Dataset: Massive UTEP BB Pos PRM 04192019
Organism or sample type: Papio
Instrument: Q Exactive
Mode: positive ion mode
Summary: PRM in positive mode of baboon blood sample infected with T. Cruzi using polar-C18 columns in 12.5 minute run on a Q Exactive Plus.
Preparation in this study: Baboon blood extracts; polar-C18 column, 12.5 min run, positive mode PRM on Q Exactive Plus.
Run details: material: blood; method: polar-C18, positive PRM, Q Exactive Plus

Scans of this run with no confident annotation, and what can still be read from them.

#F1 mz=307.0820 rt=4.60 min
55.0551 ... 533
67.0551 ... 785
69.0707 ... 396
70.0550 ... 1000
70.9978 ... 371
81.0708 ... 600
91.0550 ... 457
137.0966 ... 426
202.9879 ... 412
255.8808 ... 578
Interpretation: Best ion formula, uncertain: C16H11N4O3+. The call may need more than this one scan.

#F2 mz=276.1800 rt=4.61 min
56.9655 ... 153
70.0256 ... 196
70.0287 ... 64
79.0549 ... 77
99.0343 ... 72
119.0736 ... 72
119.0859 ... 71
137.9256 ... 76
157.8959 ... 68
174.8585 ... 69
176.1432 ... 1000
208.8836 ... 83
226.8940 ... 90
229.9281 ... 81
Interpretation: Best ion formula, uncertain: C13H26NO5+. This scan alone may not settle the call.
Peak formulas, by exact mass: 70.0287 = C3H4NO+ | 79.0549 = C6H7+ | 119.0859 = C9H11+ | 176.1432 = C12H18N+

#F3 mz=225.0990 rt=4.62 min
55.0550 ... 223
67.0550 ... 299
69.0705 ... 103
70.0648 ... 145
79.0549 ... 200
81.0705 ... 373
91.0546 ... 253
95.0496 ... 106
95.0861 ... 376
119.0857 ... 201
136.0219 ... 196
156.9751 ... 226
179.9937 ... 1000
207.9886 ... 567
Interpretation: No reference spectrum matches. Formula: undetermined. Small ions: 119.0857 C9H11+, 95.0861 C7H11+, 91.0546 C7H7+, 81.0705 C6H9+, 79.0549 C6H7+, 70.0648 C4H8N+, 69.0705 C5H9+, 67.0550 C5H7+, 55.0550 C4H7+.

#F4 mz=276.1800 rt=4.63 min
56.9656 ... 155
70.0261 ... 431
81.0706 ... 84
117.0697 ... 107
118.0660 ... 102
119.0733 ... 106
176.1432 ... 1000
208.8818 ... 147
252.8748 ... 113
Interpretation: Best ion formula, uncertain: C13H26NO5+. This scan alone may not settle the call.
Peak formulas, by exact mass: 81.0706 = C6H9+ | 117.0697 = C9H9+ | 118.0660 = C8H8N+ | 176.1432 = C12H18N+

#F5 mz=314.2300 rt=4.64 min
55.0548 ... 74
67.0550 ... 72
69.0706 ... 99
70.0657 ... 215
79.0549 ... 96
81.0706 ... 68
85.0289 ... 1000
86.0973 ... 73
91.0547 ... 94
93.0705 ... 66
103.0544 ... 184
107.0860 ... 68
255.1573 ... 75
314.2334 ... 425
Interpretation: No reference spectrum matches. Tentative formulas, best first: C17H32NO4+ 0.25. Small ions: 107.0860 C8H11+, 103.0544 C8H7+, 93.0705 C7H9+, 91.0547 C7H7+, 86.0973 C5H12N+, 85.0289 C4H5O2+, 81.0706 C6H9+, 79.0549 C6H7+, 70.0657 C4H8N+, 69.0706 C5H9+, 67.0550 C5H7+, 55.0548 C4H7+.

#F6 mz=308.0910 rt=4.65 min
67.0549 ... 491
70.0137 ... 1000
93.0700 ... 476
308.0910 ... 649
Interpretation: Best ion formula, uncertain: C17H11N5Na+.
Structure candidates for C17H11N5 [M+Na]+, most likely first: 2-amino-4-phenyl-9H-pyrimido[4,5-b]indole-6-carbonitrile, N#Cc1ccc2[nH]c3nc(N)nc(-c4ccccc4)c3c2c1 (0.28) | not listed (0.72)

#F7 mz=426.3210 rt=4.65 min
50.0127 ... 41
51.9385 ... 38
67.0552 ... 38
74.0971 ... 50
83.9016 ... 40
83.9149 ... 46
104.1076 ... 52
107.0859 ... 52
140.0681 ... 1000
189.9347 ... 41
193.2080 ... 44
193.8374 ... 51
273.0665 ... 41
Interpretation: Best ion formula, uncertain: C24H44NO5+. This scan alone may not settle the call. Some main peaks are unassigned, so the spectrum may be mixed.

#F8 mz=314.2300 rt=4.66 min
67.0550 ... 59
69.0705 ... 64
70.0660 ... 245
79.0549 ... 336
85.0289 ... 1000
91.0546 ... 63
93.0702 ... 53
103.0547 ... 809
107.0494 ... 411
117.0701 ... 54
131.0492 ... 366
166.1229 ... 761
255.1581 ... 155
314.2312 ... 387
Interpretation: Best ion formula, uncertain: C17H32NO4+. This scan alone may not settle the call.
Peak formulas, by exact mass: 67.0550 = C5H7+ | 69.0705 = C5H9+ | 70.0660 = C4H8N+ | 79.0549 = C6H7+ | 85.0289 = C4H5O2+ | 91.0546 = C7H7+ | 93.0702 = C7H9+ | 103.0547 = C8H7+ | 107.0494 = C7H7O+ | 117.0701 = C9H9+ | 131.0492 = C9H7O+ | 166.1229 = C10H16NO+ | 255.1581 = C14H23O4+ | 314.2312 = precursor

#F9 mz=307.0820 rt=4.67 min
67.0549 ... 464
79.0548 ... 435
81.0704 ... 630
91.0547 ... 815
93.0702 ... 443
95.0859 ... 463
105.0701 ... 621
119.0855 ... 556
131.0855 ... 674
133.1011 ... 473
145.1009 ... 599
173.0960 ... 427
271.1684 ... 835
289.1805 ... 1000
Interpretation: Best ion formula, uncertain: C15H15O7+. The call may need more than this one scan.
Peak formulas, by exact mass: 67.0549 = C5H7+ | 79.0548 = C6H7+ | 81.0704 = C6H9+ | 91.0547 = C7H7+ | 93.0702 = C7H9+ | 95.0859 = C7H11+ | 105.0701 = C8H9+ | 119.0855 = C9H11+ | 131.0855 = C10H11+ | 145.1009 = C11H13+ | 173.0960 = C12H13O+

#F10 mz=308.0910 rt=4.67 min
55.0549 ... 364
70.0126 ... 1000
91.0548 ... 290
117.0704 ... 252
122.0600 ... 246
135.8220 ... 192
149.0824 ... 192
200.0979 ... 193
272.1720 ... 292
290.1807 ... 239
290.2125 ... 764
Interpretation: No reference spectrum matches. Formula: undetermined. Small ions: 117.0704 C9H9+, 91.0548 C7H7+, 55.0549 C4H7+.

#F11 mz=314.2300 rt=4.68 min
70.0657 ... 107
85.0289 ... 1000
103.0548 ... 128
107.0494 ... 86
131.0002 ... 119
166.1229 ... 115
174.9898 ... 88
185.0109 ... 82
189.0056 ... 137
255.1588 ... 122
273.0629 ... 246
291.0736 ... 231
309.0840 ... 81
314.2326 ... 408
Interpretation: Best ion formula, uncertain: C17H32NO4+.
Peak formulas, by exact mass: 70.0657 = C4H8N+ | 85.0289 = C4H5O2+ | 103.0548 = C8H7+ | 107.0494 = C7H7O+ | 166.1229 = C10H16NO+ | 255.1588 = C14H23O4+ | 314.2326 = precursor

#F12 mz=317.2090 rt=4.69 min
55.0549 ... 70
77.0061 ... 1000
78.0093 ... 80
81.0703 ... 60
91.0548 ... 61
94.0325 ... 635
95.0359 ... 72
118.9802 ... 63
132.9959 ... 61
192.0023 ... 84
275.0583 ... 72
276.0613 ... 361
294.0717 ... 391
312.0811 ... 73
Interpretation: Best ion formula, uncertain: C20H29O3+. Some main peaks are unassigned, so the spectrum may be mixed.

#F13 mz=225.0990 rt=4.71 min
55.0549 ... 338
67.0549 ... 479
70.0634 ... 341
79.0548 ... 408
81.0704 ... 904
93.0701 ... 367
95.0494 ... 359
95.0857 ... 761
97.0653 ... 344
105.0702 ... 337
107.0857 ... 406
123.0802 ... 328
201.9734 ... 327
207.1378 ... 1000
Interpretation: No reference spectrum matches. Formula: undetermined. Small ions: 107.0857 C8H11+, 105.0702 C8H9+, 95.0857 C7H11+, 93.0701 C7H9+, 81.0704 C6H9+, 79.0548 C6H7+, 67.0549 C5H7+, 55.0549 C4H7+.

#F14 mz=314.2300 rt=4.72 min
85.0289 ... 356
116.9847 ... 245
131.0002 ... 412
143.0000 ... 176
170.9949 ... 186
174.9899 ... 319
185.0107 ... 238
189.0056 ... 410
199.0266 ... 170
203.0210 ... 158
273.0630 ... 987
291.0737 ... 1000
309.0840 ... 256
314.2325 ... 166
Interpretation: Best ion formula, uncertain: C17H32NO4+. This scan alone may not settle the call. Some main peaks are unassigned, so the spectrum may be mixed.

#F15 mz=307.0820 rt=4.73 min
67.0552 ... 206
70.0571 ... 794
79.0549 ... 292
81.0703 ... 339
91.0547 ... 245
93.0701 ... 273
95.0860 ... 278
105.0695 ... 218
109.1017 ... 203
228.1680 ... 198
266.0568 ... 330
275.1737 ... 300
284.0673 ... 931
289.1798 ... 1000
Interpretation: Best ion formula, uncertain: C16H11N4O3+. The call may need more than this one scan.

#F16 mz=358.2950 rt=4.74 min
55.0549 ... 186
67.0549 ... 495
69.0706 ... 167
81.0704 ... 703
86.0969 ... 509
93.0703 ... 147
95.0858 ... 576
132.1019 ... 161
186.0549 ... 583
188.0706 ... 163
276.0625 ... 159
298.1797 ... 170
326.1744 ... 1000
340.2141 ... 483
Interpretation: Best ion formula, uncertain: C20H40NO4+. This scan alone may not settle the call.
Peak formulas, by exact mass: 55.0549 = C4H7+ | 67.0549 = C5H7+ | 69.0706 = C5H9+ | 81.0704 = C6H9+ | 93.0703 = C7H9+ | 95.0858 = C7H11+

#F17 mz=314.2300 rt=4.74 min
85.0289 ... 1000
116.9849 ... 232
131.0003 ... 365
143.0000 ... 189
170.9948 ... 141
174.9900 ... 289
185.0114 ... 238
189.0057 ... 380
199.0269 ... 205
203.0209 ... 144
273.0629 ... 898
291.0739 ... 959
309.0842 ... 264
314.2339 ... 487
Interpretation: Best ion formula, uncertain: C17H32NO4+. This scan alone may not settle the call. Some main peaks are unassigned, so the spectrum may be mixed.

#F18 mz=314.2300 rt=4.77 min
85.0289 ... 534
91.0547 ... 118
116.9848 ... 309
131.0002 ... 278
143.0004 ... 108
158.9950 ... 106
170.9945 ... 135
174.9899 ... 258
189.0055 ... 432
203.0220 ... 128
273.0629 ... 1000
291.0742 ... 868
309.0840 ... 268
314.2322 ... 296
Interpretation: Best ion formula, uncertain: C17H32NO4+. This scan alone may not settle the call. Some main peaks are unassigned, so the spectrum may be mixed.

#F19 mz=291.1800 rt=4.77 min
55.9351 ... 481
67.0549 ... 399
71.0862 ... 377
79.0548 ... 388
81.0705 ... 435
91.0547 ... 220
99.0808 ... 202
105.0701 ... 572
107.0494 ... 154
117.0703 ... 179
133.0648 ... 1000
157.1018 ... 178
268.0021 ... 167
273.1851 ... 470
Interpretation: Ion C14H27O6+, likely [M+H]+ of C14H26O6; structure open. This scan alone may not settle the call.
Peak formulas, by exact mass: 67.0549 = C5H7+ | 71.0862 = C5H11+ | 79.0548 = C6H7+ | 81.0705 = C6H9+ | 91.0547 = C7H7+ | 99.0808 = C6H11O+ | 105.0701 = C8H9+ | 107.0494 = C7H7O+ | 117.0703 = C9H9+ | 133.0648 = C9H9O+ | 157.1018 = C12H13+
Structure candidates for C14H26O6 [M+H]+, most likely first: 6-[2-(2-butoxyethoxy)ethoxy]-6-oxohexanoic acid, CCCCOCCOCCOC(=O)CCCCC(=O)O (0.38) | not listed (0.62)

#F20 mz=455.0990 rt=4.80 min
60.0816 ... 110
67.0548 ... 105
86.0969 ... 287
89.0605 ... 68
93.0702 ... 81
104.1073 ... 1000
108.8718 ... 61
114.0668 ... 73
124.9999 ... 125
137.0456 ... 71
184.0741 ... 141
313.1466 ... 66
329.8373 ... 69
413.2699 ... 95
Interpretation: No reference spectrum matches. Formula: undetermined. Small ions: 104.1073 C5H14NO+, 93.0702 C7H9+, 89.0605 C4H9O2+, 86.0969 C5H12N+, 67.0548 C5H7+, 60.0816 C3H10N+.

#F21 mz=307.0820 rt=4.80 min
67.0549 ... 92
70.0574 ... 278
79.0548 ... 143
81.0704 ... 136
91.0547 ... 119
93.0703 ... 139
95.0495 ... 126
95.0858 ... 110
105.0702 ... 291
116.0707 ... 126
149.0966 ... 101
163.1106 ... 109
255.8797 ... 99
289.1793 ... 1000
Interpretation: Best ion formula, uncertain: C15H15O7+. The call may need more than this one scan.

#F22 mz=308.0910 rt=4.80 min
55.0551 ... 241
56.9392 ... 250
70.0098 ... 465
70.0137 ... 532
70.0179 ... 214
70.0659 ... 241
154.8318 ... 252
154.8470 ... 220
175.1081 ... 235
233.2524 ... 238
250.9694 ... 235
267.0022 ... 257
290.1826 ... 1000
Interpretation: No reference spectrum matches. Formula: undetermined. Small ions: 70.0659 C4H8N+, 55.0551 C4H7+.

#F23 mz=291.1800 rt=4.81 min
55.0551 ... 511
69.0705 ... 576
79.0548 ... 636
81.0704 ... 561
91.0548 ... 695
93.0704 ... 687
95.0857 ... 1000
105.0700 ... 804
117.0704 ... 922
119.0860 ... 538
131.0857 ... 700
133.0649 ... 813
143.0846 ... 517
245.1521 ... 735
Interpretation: Ion C14H27O6+, likely [M+H]+ of C14H26O6; structure open. This scan alone may not settle the call.
Peak formulas, by exact mass: 55.0551 = C4H7+ | 69.0705 = C5H9+ | 79.0548 = C6H7+ | 81.0704 = C6H9+ | 91.0548 = C7H7+ | 93.0704 = C7H9+ | 95.0857 = C7H11+ | 105.0700 = C8H9+ | 117.0704 = C9H9+ | 119.0860 = C9H11+ | 131.0857 = C10H11+ | 133.0649 = C9H9O+ | 143.0846 = C11H11+
Structure candidates for C14H26O6 [M+H]+, most likely first: 6-[2-(2-butoxyethoxy)ethoxy]-6-oxohexanoic acid, CCCCOCCOCCOC(=O)CCCCC(=O)O (0.42) | not listed (0.58)

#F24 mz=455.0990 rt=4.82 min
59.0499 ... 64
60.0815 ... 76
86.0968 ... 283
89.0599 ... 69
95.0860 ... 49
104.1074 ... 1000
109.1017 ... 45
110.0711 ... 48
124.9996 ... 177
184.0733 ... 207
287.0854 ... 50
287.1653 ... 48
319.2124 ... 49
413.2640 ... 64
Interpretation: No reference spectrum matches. Formula: undetermined. Small ions: 104.1074 C5H14NO+, 89.0599 C4H9O2+, 86.0968 C5H12N+, 60.0815 C3H10N+, 59.0499 C3H7O+.

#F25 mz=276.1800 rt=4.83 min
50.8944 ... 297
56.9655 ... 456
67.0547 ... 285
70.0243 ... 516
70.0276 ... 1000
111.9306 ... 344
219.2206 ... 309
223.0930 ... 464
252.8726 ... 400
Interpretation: Best ion formula, uncertain: C13H26NO5+. This scan alone may not settle the call. Some main peaks are unassigned, so the spectrum may be mixed.

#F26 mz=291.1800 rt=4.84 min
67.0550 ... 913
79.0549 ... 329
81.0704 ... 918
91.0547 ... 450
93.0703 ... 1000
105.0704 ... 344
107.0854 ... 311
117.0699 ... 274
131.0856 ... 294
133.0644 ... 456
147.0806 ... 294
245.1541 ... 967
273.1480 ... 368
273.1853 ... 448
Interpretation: Ion C14H27O6+, likely [M+H]+ of C14H26O6; structure open. This scan alone may not settle the call.
Peak formulas, by exact mass: 67.0550 = C5H7+ | 79.0549 = C6H7+ | 81.0704 = C6H9+ | 91.0547 = C7H7+ | 93.0703 = C7H9+ | 105.0704 = C8H9+ | 107.0854 = C8H11+ | 117.0699 = C9H9+ | 131.0856 = C10H11+ | 133.0644 = C9H9O+ | 147.0806 = C10H11O+
Structure candidates for C14H26O6 [M+H]+, most likely first: 6-[2-(2-butoxyethoxy)ethoxy]-6-oxohexanoic acid, CCCCOCCOCCOC(=O)CCCCC(=O)O (0.42) | not listed (0.58)

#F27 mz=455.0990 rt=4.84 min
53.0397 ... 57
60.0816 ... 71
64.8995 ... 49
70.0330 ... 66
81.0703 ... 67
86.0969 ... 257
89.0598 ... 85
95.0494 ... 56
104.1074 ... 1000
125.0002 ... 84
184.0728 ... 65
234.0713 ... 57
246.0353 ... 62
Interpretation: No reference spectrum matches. Tentative formulas, best first: C17H20N4O9P+ 0.09. Small ions: 104.1074 C5H14NO+, 89.0598 C4H9O2+, 86.0969 C5H12N+, 81.0703 C6H9+, 60.0816 C3H10N+, 53.0397 C4H5+.

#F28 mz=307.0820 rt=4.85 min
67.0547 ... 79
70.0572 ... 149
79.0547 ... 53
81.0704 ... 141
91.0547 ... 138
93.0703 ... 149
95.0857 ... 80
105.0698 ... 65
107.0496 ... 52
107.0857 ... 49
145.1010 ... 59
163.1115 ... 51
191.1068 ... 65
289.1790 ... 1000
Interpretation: Best ion formula, uncertain: C15H15O7+. The call may need more than this one scan.

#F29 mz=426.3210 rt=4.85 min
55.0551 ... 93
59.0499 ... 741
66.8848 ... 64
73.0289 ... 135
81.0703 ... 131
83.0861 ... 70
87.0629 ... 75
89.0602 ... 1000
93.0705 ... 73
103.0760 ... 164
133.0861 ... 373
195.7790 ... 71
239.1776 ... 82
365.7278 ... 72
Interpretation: Best ion formula, uncertain: C24H44NO5+.
Peak formulas, by exact mass: 55.0551 = C4H7+ | 59.0499 = C3H7O+ | 73.0289 = C3H5O2+ | 81.0703 = C6H9+ | 83.0861 = C6H11+ | 93.0705 = C7H9+ | 103.0760 = C5H11O2+
